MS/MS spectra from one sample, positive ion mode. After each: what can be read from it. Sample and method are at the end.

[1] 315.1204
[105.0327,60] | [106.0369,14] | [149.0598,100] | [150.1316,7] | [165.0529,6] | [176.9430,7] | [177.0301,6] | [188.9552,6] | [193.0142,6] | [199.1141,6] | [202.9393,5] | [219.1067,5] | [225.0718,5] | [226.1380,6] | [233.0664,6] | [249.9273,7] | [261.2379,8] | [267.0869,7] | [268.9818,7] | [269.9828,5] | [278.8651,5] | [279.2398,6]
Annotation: Ion formula probably C16H20NaO5+. tR 5.9 min.
Fragment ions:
  165.0529: C7H10NaO3+
  149.0598: C9H9O2+
  105.0327: C7H5O+

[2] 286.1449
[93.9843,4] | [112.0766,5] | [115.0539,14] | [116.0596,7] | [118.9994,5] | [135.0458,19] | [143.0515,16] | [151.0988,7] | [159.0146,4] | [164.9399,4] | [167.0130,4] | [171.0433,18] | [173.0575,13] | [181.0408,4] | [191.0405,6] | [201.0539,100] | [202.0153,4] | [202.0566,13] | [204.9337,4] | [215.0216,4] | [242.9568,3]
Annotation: Composition C17H20NO3+; not identified further. Class: Benzodioxoles. A better scan would help confirm this. tR 5.5 min.
Fragment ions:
  201.0539: C12H9O3+
  171.0433: C11H7O2+
  115.0539: C9H7+
  112.0766: C6H10NO+

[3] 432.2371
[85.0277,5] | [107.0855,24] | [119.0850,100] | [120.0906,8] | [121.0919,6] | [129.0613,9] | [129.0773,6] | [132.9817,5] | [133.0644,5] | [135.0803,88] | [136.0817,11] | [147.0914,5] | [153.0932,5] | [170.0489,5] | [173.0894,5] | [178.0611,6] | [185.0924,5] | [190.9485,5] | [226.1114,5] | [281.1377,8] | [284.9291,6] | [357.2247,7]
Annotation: Composition C24H34NO6+; not identified further. A better scan would help confirm this. tR 5.8 min.
Fragment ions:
  281.1377: C15H21O5+
  135.0803: C9H11O+
  133.0644: C9H9O+
  119.0850: C9H11+
  107.0855: C8H11+
  85.0277: C4H5O2+

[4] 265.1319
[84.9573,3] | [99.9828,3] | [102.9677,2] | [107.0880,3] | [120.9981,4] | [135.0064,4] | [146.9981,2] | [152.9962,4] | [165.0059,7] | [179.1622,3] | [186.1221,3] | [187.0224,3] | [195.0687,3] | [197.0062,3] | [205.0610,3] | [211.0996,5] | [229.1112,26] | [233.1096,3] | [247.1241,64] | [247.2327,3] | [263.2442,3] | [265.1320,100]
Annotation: Ion formula probably C17H17N2O+. A better scan would help confirm this. tR 6.1 min.
Fragment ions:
  265.1320: precursor
  247.1241: C17H15N2+

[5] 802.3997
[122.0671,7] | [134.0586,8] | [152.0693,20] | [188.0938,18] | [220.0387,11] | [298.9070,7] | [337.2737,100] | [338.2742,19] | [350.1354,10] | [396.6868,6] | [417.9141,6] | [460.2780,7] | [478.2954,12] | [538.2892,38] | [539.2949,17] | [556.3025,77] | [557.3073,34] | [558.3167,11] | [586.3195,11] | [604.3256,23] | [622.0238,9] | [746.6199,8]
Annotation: Neutral losses: C12H20O10 to 478.2954. tR 6.0 min.

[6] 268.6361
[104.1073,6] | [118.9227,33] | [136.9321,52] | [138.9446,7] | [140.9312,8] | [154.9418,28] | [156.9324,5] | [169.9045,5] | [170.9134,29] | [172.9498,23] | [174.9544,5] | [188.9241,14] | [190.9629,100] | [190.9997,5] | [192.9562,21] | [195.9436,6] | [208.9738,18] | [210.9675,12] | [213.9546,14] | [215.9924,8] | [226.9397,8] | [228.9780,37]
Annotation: Reads as inorganic or metal-containing ion. tR 6.7 min.

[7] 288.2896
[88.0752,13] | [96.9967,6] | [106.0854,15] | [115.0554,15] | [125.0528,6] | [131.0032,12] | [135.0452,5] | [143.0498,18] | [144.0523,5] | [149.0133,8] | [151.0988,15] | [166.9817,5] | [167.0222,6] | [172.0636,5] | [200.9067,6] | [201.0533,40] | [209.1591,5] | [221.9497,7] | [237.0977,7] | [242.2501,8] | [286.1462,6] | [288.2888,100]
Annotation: Ion formula probably C17H38NO2+. tR 5.5 min.

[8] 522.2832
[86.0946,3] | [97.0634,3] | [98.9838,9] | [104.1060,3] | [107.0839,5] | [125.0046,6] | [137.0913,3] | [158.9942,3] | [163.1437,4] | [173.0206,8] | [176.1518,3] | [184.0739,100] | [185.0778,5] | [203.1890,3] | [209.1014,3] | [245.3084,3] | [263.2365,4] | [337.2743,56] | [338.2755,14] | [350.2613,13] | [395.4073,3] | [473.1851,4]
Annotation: Tentatively the lipid LPS 18:2 (C24H44NO9P, [M+H]+). tR 6.2 min.
Fragment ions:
  337.2743: C21H37O3+
  263.2365: C18H31O+
  184.0739: C5H15NO4P+
  173.0206: C3H10O6P+
  98.9838: H4O4P+

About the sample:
Organism: Homo sapiens
Instrument: maXis
Extract: methanol-water (4:1)
Method: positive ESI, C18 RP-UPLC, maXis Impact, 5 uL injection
Clinical group: healthy
Material: breast milk
Keywords: breast milk, GNPS, SEED CMI
